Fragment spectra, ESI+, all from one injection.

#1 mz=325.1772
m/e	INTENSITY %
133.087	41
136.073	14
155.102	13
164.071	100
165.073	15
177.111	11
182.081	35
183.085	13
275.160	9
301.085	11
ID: No confident formula. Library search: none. It comes off at 1.8 min.

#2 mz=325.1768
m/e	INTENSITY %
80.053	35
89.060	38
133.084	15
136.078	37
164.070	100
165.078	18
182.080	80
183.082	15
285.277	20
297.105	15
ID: Tentative composition C16H25N2O5+. A better scan would help confirm this. Confidence 0.74. It comes off at 1.9 min.

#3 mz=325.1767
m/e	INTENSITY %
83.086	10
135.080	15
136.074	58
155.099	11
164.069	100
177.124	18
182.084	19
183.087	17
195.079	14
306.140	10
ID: Tentative composition C16H25N2O5+. A better scan would help confirm this. It comes off at 1.9 min.

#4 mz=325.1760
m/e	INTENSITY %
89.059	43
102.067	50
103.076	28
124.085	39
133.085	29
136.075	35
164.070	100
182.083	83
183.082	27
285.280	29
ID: Tentative composition C16H25N2O5+. A better scan would help confirm this. It comes off at 1.9 min.

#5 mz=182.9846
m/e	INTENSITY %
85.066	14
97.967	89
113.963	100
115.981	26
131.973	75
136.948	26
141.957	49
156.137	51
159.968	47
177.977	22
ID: Reads as inorganic or metal-containing ion. Confidence 0.80. It comes off at 1.9 min.

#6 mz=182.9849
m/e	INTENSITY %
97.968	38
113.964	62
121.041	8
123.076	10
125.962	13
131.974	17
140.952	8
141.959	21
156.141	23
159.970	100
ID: Reads as inorganic or metal-containing ion. Confidence 0.80. It comes off at 1.9 min.

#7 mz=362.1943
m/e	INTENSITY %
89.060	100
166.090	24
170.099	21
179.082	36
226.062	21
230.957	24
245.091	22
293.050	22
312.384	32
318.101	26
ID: No confident formula. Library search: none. It comes off at 1.9 min.

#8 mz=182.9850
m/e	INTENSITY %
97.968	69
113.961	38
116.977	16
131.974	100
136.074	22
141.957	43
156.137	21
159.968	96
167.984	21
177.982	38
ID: Reads as inorganic or metal-containing ion. Confidence 0.80. It comes off at 2.0 min.

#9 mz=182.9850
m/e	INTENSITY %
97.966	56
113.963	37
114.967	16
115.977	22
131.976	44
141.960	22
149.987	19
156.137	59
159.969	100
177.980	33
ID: Reads as inorganic or metal-containing ion. Confidence 0.80. It comes off at 2.0 min.

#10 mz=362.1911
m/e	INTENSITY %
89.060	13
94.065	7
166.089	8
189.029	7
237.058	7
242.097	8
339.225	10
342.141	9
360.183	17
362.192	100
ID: By mass alone: 94.065 C6H8N+. No confident formula. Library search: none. It comes off at 2.0 min.

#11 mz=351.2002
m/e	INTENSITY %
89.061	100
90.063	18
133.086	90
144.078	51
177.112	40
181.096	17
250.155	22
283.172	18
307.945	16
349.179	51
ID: Tentative composition C16H31O8+. A better scan would help confirm this. It comes off at 2.0 min.

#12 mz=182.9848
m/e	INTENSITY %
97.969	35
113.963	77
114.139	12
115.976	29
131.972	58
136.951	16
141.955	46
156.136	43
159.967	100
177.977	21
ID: Reads as inorganic or metal-containing ion. Confidence 0.80. It comes off at 2.0 min.

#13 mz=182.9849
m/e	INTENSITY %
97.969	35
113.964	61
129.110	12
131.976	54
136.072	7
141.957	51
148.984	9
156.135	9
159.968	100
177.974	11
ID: Reads as inorganic or metal-containing ion. Confidence 0.80. It comes off at 2.0 min.

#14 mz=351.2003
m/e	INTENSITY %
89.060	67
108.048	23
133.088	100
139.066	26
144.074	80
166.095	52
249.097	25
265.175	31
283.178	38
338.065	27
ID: Tentative composition C16H31O8+. A better scan would help confirm this. Some main peaks are unassigned, so the spectrum may be mixed. It comes off at 2.0 min.

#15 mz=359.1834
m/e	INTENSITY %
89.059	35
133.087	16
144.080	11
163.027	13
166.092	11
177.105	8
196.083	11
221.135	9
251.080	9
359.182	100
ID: By mass alone: 144.080 C10H10N+, 89.059 C4H9O2+. No confident formula. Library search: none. It comes off at 2.1 min.

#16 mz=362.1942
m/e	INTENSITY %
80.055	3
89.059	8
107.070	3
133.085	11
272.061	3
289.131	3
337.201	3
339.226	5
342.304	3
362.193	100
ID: By mass alone: 107.070 C4H11O3+, 89.059 C4H9O2+. No confident formula. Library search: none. It comes off at 2.1 min.

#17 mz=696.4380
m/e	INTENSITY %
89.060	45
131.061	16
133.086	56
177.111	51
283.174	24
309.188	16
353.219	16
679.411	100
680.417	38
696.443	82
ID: Neutral losses: NH3 to 679.411. By mass alone: 133.086 C6H13O3+. No confident formula. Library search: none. It comes off at 2.1 min.

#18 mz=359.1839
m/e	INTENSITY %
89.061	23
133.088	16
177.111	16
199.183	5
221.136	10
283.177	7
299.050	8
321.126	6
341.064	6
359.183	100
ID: Tentative composition C21H27O5+. A better scan would help confirm this. It comes off at 2.1 min.

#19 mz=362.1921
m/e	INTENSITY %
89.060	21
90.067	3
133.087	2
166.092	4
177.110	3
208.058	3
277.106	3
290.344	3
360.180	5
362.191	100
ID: By mass alone: 89.060 C4H9O2+. No confident formula. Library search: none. It comes off at 2.1 min.

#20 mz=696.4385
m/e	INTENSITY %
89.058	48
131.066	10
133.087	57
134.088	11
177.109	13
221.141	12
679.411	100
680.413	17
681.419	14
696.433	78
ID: Neutral losses: NH3 to 679.411. Tentative composition C30H66NO16+. A better scan would help confirm this. Confidence 0.71. It comes off at 2.1 min.

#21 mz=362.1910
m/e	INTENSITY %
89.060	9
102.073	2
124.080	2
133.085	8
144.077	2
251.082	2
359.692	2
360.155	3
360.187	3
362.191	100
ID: By mass alone: 133.085 C6H13O3+, 89.060 C4H9O2+. No confident formula. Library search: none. It comes off at 2.1 min.

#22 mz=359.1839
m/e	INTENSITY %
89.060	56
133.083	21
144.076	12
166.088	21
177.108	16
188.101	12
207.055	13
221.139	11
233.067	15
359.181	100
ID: By mass alone: 144.076 C5H10N3O2+. No confident formula. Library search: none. It comes off at 2.1 min.

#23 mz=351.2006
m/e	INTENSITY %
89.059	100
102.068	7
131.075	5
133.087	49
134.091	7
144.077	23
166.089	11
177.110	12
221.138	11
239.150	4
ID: Assigned ions: 221.138 C10H21O5+, 89.059 C4H9O2+. Likely formula C16H30O8 ([M+H]+, ion C16H31O8+). Confidence 0.73. It comes off at 2.1 min.

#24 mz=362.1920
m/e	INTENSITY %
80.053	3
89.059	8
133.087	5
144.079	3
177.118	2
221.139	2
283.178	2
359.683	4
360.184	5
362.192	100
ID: By mass alone: 89.059 C4H9O2+. No confident formula. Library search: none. It comes off at 2.1 min.

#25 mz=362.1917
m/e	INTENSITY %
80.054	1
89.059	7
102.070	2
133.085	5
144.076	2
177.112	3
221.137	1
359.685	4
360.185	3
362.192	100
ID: By mass alone: 144.076 C5H10N3O2+, 133.085 C6H13O3+, 89.059 C4H9O2+. No confident formula. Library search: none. It comes off at 2.1 min.

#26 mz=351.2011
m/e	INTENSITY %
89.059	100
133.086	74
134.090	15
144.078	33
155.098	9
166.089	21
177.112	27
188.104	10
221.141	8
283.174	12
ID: Tentative composition C16H31O8+. A better scan would help confirm this. Confidence 0.75. It comes off at 2.1 min.

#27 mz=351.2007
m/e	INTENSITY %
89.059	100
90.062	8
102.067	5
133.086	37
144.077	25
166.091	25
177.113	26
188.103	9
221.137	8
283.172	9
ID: Tentative composition C16H31O8+. A better scan would help confirm this. Confidence 0.75. It comes off at 2.2 min.

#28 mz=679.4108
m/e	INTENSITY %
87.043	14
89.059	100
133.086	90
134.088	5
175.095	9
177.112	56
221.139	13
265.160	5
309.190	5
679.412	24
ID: [M+H]+ of C30H62O16; best candidate, uncertain: HO-PEG15-OH, OCCOCCOCCOCCOCCOCCOCCOCCOCCOCCOCCOCCOCCOCCOCCO. Class: Organooxygen compounds. Confidence 0.69. It comes off at 2.2 min.
Structure candidates for C30H62O16 [M+H]+, most likely first: HO-PEG15-OH, OCCOCCOCCOCCOCCOCCOCCOCCOCCOCCOCCOCCOCCOCCOCCO 69%; not listed 31%

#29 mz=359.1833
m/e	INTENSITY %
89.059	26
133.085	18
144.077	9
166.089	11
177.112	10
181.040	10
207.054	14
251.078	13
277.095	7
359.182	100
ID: By mass alone: 133.085 C6H13O3+, 89.059 C4H9O2+. No confident formula. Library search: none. It comes off at 2.2 min.

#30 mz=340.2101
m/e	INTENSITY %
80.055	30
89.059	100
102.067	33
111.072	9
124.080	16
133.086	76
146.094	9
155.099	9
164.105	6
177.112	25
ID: By mass alone: 133.086 C6H13O3+, 89.059 C4H9O2+. No confident formula. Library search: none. It comes off at 2.2 min.

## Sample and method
Source: Homo sapiens
MS platform: maXis
Study design: Stool or swab samples from American Gut Project participants were compared by dietary plant diversity: people eating more than 30 types of plants per week versus fewer than 10. Untargeted LC-MS data were processed with MZmine for feature-based molecular networking.
Method: maXis QTOF LC-MS
Project: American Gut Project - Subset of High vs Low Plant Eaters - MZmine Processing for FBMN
